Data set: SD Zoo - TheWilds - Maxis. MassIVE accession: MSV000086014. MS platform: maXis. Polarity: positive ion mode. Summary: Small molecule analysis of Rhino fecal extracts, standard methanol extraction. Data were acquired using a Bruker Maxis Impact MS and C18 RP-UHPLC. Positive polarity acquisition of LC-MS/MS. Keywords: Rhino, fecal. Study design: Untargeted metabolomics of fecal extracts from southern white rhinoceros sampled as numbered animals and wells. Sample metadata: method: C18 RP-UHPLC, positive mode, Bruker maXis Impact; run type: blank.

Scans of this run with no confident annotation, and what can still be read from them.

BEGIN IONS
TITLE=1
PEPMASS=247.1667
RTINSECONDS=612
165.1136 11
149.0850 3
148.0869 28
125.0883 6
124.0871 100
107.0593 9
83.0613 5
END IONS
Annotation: Ion formula probably C12H19N6+.
Peaks:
- m/z 83.0613 C4H7N2+ (loss of C8H12N4)
- m/z 124.0871 C6H10N3+ (loss of C6H9N3)
- m/z 148.0869 C8H10N3+ (loss of C4H9N3)
- m/z 165.1136 C8H13N4+ (loss of C4H6N2)

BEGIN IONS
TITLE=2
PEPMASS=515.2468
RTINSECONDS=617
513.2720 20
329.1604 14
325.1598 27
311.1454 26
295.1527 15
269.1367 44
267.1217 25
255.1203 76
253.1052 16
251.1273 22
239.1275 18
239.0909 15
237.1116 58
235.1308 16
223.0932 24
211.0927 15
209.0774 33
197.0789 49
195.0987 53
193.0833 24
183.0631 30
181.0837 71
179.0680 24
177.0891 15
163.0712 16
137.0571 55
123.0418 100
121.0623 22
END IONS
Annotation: Ion formula probably C21H35N6O9+. The call may need more than this one scan.
Peaks:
- m/z 325.1598 C12H25N2O8+ (loss of C9H10N4O)

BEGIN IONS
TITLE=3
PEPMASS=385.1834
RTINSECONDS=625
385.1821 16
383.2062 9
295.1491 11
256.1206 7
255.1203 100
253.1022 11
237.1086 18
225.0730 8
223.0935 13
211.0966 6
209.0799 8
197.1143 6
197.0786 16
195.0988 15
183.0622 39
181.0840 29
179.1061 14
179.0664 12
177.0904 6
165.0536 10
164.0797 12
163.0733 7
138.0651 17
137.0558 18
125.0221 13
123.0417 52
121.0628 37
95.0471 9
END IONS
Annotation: Ion formula probably C17H30NaO8+.
Peaks:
- m/z 95.0471 C4H8NaO+
- m/z 125.0221 C4H6NaO3+
- m/z 197.1143 C9H18NaO3+ (loss of C8H12O5)
- m/z 225.0730 C9H14NaO5+ (loss of C8H16O3)
- m/z 385.1821 C17H30NaO8+ (precursor)

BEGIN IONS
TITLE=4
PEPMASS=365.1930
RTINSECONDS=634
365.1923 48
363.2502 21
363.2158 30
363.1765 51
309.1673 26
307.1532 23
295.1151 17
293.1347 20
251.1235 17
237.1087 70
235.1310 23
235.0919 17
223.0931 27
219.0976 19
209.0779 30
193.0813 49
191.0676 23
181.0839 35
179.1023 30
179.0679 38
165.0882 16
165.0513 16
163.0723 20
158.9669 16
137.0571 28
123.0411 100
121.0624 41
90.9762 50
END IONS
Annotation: Ion formula probably C20H29O6+. The call may need more than this one scan. Much of the strong signal is not assigned to this ion.

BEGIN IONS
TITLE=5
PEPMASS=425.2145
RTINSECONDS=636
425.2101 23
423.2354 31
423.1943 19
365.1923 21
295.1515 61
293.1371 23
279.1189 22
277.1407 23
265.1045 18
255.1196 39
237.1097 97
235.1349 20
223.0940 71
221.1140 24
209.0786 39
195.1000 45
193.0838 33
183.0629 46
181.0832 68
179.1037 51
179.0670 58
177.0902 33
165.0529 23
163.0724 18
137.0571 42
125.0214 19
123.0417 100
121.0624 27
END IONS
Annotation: Ion formula probably C20H34NaO8+. A better scan would help confirm this.
Peaks:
- m/z 125.0214 C4H6NaO3+
- m/z 221.1140 C11H18NaO3+
- m/z 265.1045 C12H18NaO5+ (loss of C8H16O3)
- m/z 277.1407 C14H22NaO4+ (loss of C6H12O4)
- m/z 279.1189 C13H20NaO5+ (loss of C7H14O3)
- m/z 293.1371 C14H22NaO5+ (loss of C6H12O3)
- m/z 365.1923 C18H30NaO6+ (loss of C2H4O2)

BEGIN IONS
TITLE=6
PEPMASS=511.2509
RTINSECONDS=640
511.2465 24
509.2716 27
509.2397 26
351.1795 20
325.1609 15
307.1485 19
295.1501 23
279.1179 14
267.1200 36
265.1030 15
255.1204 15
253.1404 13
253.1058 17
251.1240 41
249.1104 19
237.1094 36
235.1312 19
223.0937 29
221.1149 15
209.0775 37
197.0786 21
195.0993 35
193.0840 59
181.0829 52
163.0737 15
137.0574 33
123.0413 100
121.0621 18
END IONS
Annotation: Ion formula probably C22H35N6O8+. The call may need more than this one scan.
Chance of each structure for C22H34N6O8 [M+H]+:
- CC(NC(=O)C1CCCN1C(=O)CNC(=O)C1CC(O)CN1C(=O)C1CCCN1C(=O)CN)C(=O)O (0.45)
- other (0.55)

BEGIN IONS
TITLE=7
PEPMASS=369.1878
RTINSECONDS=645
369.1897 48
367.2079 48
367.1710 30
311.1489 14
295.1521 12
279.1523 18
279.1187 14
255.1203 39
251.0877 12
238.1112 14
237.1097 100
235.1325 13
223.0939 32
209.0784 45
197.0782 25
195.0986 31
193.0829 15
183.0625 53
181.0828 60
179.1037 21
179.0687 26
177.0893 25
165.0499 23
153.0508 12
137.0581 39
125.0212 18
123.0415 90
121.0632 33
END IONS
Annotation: Ion formula probably C17H30NaO7+. This ion alone may not settle the call.
Peaks:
- m/z 125.0212 C4H6NaO3+
- m/z 369.1897 C17H30NaO7+ (precursor)

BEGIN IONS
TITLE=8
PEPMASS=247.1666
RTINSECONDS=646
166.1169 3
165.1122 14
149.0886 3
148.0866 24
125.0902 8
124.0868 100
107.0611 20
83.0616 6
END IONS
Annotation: Ion formula probably C12H19N6+.
Peaks:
- m/z 83.0616 C4H7N2+ (loss of C8H12N4)
- m/z 107.0611 C6H7N2+ (loss of C6H12N4)
- m/z 124.0868 C6H10N3+ (loss of C6H9N3)
- m/z 148.0866 C8H10N3+ (loss of C4H9N3)

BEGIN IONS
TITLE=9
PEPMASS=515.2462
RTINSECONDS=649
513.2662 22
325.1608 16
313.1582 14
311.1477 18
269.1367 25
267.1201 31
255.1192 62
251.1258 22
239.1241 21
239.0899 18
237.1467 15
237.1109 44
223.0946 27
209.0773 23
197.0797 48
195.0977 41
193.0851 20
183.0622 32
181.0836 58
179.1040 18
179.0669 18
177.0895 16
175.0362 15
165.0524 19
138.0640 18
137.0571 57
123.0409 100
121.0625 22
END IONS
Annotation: Ion formula probably C21H35N6O9+. The call may need more than this one scan.
Peaks:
- m/z 313.1582 C18H21N2O3+

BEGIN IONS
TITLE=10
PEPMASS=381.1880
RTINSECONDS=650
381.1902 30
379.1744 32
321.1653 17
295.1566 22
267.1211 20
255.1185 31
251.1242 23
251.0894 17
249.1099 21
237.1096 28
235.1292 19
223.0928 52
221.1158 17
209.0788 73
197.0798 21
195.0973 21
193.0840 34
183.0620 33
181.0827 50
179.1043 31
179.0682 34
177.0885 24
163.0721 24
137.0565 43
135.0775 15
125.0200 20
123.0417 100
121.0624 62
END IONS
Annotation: Likely formula C18H30O7 ([M+Na]+, ion C18H30NaO7+). A better scan would help confirm this.
Peaks:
- m/z 135.0775 C7H12NaO+
- m/z 221.1158 C11H18NaO3+ (loss of C7H12O4)
- m/z 249.1099 C12H18NaO4+ (loss of C6H12O3)
- m/z 251.0894 C11H16NaO5+ (loss of C7H14O2)
- m/z 251.1242 C12H20NaO4+ (loss of C6H10O3)
- m/z 381.1902 C18H30NaO7+ (precursor)

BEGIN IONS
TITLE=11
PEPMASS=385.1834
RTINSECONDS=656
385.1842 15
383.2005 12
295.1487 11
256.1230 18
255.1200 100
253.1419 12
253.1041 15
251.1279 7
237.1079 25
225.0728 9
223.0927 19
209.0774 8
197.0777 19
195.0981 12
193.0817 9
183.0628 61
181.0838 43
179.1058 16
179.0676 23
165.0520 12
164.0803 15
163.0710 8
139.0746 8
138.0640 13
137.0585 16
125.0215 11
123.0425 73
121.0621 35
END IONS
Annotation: Ion formula probably C17H30NaO8+.
Peaks:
- m/z 125.0215 C4H6NaO3+
- m/z 225.0728 C9H14NaO5+ (loss of C8H16O3)
- m/z 253.1041 C11H18NaO5+ (loss of C6H12O3)
- m/z 385.1842 C17H30NaO8+ (precursor)

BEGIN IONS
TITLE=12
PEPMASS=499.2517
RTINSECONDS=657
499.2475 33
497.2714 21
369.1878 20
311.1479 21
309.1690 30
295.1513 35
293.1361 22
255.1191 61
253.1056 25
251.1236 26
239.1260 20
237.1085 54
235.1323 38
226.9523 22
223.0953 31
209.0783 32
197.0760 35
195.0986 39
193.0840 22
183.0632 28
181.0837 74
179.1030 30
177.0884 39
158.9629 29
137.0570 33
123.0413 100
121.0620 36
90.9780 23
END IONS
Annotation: Ion formula probably C23H40NaO10+. A better scan would help confirm this.
Peaks:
- m/z 239.1260 C11H20NaO4+
- m/z 253.1056 C11H18NaO5+
- m/z 293.1361 C14H22NaO5+
- m/z 369.1878 C17H30NaO7+ (loss of C6H10O3)
- m/z 499.2475 C23H40NaO10+ (precursor)

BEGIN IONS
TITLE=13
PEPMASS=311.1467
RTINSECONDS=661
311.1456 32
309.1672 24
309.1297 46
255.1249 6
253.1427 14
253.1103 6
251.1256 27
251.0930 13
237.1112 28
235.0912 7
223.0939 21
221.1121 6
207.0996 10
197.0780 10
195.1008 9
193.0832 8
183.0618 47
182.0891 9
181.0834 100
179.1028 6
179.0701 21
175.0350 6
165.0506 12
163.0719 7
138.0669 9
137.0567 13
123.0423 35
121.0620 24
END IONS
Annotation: Ion formula probably C14H24NaO6+. The call may need more than this one scan.
Peaks:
- m/z 207.0996 C10H16NaO3+ (loss of C4H8O3)
- m/z 251.1256 C12H20NaO4+ (loss of C2H4O2)
- m/z 311.1456 C14H24NaO6+ (precursor)

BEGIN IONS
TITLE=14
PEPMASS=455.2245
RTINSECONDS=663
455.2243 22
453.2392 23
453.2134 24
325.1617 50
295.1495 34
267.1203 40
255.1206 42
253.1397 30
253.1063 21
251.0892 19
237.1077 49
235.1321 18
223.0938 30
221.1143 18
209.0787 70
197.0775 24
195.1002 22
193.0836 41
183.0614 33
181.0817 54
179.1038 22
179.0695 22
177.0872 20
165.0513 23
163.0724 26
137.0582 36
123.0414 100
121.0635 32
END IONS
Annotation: Likely formula C21H36O9 ([M+Na]+, ion C21H36NaO9+). A better scan would help confirm this.
Peaks:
- m/z 221.1143 C11H18NaO3+
- m/z 251.0892 C11H16NaO5+
- m/z 325.1617 C15H26NaO6+ (loss of C6H10O3)
- m/z 455.2243 C21H36NaO9+ (precursor)

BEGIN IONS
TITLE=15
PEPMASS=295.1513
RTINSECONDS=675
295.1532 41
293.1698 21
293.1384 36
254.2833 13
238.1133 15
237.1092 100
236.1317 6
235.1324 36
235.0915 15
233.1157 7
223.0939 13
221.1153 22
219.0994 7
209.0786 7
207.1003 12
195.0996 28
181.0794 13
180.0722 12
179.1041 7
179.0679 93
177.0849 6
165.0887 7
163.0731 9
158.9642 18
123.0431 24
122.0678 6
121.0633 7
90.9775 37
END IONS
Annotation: Ion formula probably C14H24NaO5+.
Peaks:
- m/z 165.0887 C8H14NaO2+ (loss of C6H10O3)
- m/z 207.1003 C10H16NaO3+ (loss of C4H8O2)
- m/z 219.0994 C11H16NaO3+ (loss of C3H8O2)
- m/z 221.1153 C11H18NaO3+ (loss of C3H6O2)
- m/z 233.1157 C12H18NaO3+ (loss of C2H6O2)
Chance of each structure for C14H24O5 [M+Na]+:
- 1,2-bis[(4S)-2,2-dimethyl-1,3-dioxolan-4-yl]but-3-en-2-ol, C=CC(O)(CC1COC(C)(C)O1)C1COC(C)(C)O1 (0.16)
- other (0.84)

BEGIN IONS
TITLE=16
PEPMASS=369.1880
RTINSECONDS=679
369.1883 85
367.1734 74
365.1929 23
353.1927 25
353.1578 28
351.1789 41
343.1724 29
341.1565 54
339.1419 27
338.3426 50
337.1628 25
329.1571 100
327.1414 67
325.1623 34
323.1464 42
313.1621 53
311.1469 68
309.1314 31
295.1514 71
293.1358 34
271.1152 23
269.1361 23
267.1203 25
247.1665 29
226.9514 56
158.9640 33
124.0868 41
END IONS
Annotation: Ion formula probably C14H29N2O9+. The call may need more than this one scan.
Peaks:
- m/z 247.1665 C11H23N2O4+ (loss of C3H6O5)
- m/z 269.1361 C9H21N2O7+ (loss of C5H8O2)
- m/z 271.1152 C8H19N2O8+ (loss of C6H10O)
- m/z 293.1358 C11H21N2O7+ (loss of C3H8O2)
- m/z 309.1314 C11H21N2O8+ (loss of C3H8O)
- m/z 311.1469 C11H23N2O8+ (loss of C3H6O)
- m/z 313.1621 C11H25N2O8+ (loss of C3H4O)
- m/z 323.1464 C12H23N2O8+ (loss of C2H6O)
- m/z 325.1623 C12H25N2O8+ (loss of C2H4O)
- m/z 327.1414 C11H23N2O9+ (loss of C3H6)
- m/z 329.1571 C11H25N2O9+ (loss of C3H4)
- m/z 337.1628 C13H25N2O8+ (loss of CH4O)
- m/z 339.1419 C12H23N2O9+ (loss of C2H6)
- m/z 341.1565 C12H25N2O9+ (loss of C2H4)
- m/z 343.1724 C12H27N2O9+ (loss of C2H2)
- m/z 351.1789 C14H27N2O8+ (loss of H2O)
- m/z 353.1578 C13H25N2O9+ (loss of CH4)
- m/z 369.1883 C14H29N2O9+ (precursor)
Chance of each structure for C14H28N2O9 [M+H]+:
- NC(=O)NC(=O)OCCOCCOCCOCCOCCOCCO (in silico) (0.11)
- other (0.89)

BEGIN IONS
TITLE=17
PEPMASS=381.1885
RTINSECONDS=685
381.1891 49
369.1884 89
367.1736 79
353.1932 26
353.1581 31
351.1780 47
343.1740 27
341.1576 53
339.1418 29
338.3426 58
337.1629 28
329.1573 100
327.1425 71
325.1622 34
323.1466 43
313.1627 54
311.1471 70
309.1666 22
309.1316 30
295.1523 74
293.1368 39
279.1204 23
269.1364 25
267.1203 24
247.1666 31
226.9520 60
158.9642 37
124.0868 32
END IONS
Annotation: Likely formula C18H30O7 ([M+Na]+, ion C18H30NaO7+). A better scan would help confirm this.
Peaks:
- m/z 247.1666 C14H24NaO2+ (loss of C4H6O5)
- m/z 269.1364 C12H22NaO5+ (loss of C6H8O2)
- m/z 279.1204 C13H20NaO5+ (loss of C5H10O2)
- m/z 293.1368 C14H22NaO5+ (loss of C4H8O2)
- m/z 309.1316 C14H22NaO6+ (loss of C4H8O)
- m/z 309.1666 C15H26NaO5+ (loss of C3H4O2)
- m/z 311.1471 C14H24NaO6+ (loss of C4H6O)
- m/z 313.1627 C14H26NaO6+ (loss of C4H4O)
- m/z 323.1466 C15H24NaO6+ (loss of C3H6O)
- m/z 325.1622 C15H26NaO6+ (loss of C3H4O)
- m/z 329.1573 C14H26NaO7+ (loss of C4H4)
- m/z 339.1418 C15H24NaO7+ (loss of C3H6)
- m/z 341.1576 C15H26NaO7+ (loss of C3H4)
- m/z 351.1780 C17H28NaO6+ (loss of CH2O)
- m/z 353.1581 C16H26NaO7+ (loss of C2H4)
- m/z 353.1932 C17H30NaO6+ (loss of CO)
- m/z 367.1736 C17H28NaO7+ (loss of CH2)
- m/z 381.1891 C18H30NaO7+ (precursor)

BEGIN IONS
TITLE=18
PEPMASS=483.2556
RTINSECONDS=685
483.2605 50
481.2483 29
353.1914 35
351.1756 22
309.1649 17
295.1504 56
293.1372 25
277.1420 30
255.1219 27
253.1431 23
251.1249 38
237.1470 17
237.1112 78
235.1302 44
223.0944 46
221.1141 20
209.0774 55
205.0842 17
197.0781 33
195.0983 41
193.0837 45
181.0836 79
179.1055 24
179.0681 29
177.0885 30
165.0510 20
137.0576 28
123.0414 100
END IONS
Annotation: Ranked ion formulas (unconfirmed): C23H40NaO9+, score 0.10.

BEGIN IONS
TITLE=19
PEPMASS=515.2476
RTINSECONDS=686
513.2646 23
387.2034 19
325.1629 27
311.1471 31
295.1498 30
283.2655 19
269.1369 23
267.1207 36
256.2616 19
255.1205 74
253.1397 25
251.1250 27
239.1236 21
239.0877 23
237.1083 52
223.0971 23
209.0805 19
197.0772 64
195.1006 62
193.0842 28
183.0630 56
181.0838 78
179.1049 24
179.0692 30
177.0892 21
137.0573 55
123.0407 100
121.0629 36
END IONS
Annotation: Ion formula probably C23H40NaO11+. A better scan would help confirm this.
Peaks:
- m/z 239.0877 C19H11+
- m/z 251.1250 C12H20NaO4+
- m/z 269.1369 C12H22NaO5+
- m/z 283.2655 C18H35O2+
- m/z 311.1471 C14H24NaO6+
